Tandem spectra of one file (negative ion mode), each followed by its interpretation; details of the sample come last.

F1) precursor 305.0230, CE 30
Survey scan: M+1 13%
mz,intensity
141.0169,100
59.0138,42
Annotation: Likely salt cluster ion: C8H12O8Na3-. (p = 0.97). Retention time: 1550 s.

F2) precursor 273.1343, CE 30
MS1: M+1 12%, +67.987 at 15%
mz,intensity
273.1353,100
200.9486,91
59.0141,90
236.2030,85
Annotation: Best ion formula, uncertain: C13H21O6-. This scan alone may not settle the call. Retention time: 1546 s.

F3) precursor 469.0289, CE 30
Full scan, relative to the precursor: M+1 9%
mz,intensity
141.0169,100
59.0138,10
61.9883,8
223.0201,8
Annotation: Likely salt cluster ion: C12H18O12Na5-. (p = 0.92). Retention time: 1552 s.

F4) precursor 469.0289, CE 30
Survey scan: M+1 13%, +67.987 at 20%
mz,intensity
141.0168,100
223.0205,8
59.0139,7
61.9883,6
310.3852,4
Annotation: Likely salt cluster ion: C12H18O12Na5-. (p = 0.92). Retention time: 1547 s.

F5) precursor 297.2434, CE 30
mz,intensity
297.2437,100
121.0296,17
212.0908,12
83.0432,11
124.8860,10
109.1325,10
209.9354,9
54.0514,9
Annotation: Best ion formula, uncertain: C18H33O3-. This scan alone may not settle the call. The spectrum may be mixed. Retention time: 1547 s.

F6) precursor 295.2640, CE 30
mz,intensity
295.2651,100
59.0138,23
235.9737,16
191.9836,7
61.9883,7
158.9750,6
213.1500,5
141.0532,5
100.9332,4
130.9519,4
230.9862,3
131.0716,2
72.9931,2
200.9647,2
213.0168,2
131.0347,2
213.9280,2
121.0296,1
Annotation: Best ion formula, uncertain: C19H35O2-. The spectrum may be mixed. Retention time: 1549 s.

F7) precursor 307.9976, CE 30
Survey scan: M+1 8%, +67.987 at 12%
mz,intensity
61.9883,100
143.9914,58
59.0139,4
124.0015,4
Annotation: Likely salt cluster ion: C6H9NO9Na3-. (p = 0.97). Retention time: 1548 s.

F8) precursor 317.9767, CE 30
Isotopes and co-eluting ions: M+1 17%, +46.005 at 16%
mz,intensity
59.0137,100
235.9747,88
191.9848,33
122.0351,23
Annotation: Likely salt cluster ion: C6H11NO8PNaK-. This scan alone may not settle the call. (p = 0.93). Retention time: 1550 s.

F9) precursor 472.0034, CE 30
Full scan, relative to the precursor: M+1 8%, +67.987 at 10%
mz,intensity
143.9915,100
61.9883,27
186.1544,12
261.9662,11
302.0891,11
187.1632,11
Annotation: Candidate ion formulas, none certain: C13H14NO16S-, score 0.26. Retention time: 1549 s.

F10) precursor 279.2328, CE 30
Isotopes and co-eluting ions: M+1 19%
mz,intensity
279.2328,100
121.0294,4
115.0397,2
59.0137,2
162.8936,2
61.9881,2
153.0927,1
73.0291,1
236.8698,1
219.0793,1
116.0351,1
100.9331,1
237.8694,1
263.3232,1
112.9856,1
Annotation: Ion formula C18H31O2-; adduct and structure open. Retention time: 1552 s.

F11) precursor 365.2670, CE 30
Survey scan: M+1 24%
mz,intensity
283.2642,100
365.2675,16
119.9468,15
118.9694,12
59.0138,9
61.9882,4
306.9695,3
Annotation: Best ion formula, uncertain: C20H38NaO4-. Another ion of the same compound would help confirm this. (p = 0.77). Retention time: 1545 s.
Fragment ions: 59.0138 = C2H3O2-; 283.2642 = C18H35O2- (loss of C2H3NaO2); 365.2675 = C20H38NaO4- (precursor)

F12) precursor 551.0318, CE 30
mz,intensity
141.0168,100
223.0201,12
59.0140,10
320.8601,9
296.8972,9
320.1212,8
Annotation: Likely salt cluster ion: C14H21O14Na6-. (p = 0.94). Retention time: 1549 s.

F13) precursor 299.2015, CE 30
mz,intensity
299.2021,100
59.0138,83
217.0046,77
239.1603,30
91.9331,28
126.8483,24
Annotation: Best ion formula, uncertain: C20H27O2-. This scan alone may not settle the call. The spectrum may be mixed. Retention time: 1547 s.

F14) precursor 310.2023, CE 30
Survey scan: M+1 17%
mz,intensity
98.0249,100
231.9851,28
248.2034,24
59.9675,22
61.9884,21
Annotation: Ion formula C17H28NO4-; adduct and structure open. This scan alone may not settle the call. (p = 0.95). Retention time: 1549 s.
Fragment ions: 98.0249 = C4H4NO2-

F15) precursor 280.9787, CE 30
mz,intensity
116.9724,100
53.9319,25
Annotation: Likely salt cluster ion: C6H9O6ClNa3-. This scan alone may not settle the call. (p = 0.93) The spectrum may be mixed. Retention time: 1551 s.

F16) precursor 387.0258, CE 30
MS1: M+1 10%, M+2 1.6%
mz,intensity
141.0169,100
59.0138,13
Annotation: Likely salt cluster ion: C10H15O10Na4-. (p = 0.89). Retention time: 1550 s.

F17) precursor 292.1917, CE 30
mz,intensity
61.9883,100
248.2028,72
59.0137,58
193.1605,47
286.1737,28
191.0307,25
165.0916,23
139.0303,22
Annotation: Best ion formula, uncertain: C17H26NO3-. Another ion of the same compound would help confirm this. (p = 0.84) The spectrum may be mixed. Retention time: 1549 s.
Fragment ions: 59.0137 = C2H3O2-; 165.0916 = C10H13O2-; 193.1605 = C13H21O- (loss of C4H5NO2); 248.2028 = C16H26NO- (loss of CO2)

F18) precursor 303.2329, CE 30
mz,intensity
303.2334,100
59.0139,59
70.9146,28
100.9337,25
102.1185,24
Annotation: Best ion formula, uncertain: C20H31O2-. This scan alone may not settle the call. The spectrum may be mixed. Retention time: 1551 s.

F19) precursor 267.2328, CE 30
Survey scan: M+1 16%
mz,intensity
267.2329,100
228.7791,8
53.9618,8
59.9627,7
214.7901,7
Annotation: Best ion formula, uncertain: C17H31O2-. This scan alone may not settle the call. Retention time: 1551 s.

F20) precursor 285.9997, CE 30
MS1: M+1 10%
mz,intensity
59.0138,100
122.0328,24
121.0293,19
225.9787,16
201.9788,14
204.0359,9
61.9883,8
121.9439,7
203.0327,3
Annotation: Candidate ion formulas, none certain: C7H10Cl2N3O5-, score 0.12; C6H10ClN3O6P-, score 0.09. Losses from the precursor: C2H4O2 to 225.9787. Retention time: 1547 s.

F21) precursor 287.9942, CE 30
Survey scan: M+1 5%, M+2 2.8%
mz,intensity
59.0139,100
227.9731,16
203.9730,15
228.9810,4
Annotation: Candidate ion formulas, none certain: C8H8N3O5P2-, score 0.54; C6H11NO8PS-, score 0.17. Top candidate: [M-H]- of C8H9N3O5P2. Under C8H8N3O5P2-: peaks explained: 227.9731 C6H4N3O3P2-, 203.9730 C4H4N3O3P2-, 59.0139 C2H3O2-. Losses from the precursor: C2H4O2 to 227.9731. Retention time: 1548 s.

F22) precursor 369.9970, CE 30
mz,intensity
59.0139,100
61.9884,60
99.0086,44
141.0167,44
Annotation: Likely magnesium adduct ion: MgC16H9NO6Cl-. (p = 0.51) The spectrum may be mixed. Retention time: 1548 s.

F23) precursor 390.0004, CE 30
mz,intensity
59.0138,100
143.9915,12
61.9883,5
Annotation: Likely salt cluster ion: C8H12NO11Na4-. (p = 0.97) The spectrum may be mixed. Retention time: 1547 s.

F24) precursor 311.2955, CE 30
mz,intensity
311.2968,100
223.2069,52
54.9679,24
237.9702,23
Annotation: Best ion formula, uncertain: C20H39O2-. (p = 0.89) The spectrum may be mixed. Retention time: 1547 s.
Fragment ions: 223.2069 = C15H27O- (loss of C5H12O); 311.2968 = C20H39O2- (precursor)

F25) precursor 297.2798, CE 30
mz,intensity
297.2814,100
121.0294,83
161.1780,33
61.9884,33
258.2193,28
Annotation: Best ion formula, uncertain: C19H37O2-. This scan alone may not settle the call. The spectrum may be mixed. Retention time: 1551 s.

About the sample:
Source: Caenorhabditis elegans
MS platform: Thermo Orbitrap ID-X Tribrid
Preparation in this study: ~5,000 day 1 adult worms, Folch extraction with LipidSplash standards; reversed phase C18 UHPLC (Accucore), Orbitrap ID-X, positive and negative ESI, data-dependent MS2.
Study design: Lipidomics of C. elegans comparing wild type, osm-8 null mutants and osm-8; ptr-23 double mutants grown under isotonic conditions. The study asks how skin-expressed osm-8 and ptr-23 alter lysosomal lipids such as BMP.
Sample metadata: medium: NGM plates with OP50, 51 mM NaCl; method: negative mode lipidomics, C18; time: day 1 adult; material: whole worms (day 1 adults); genotype: osm-8(dr170) ptr-23(dr180) double mutant
Project: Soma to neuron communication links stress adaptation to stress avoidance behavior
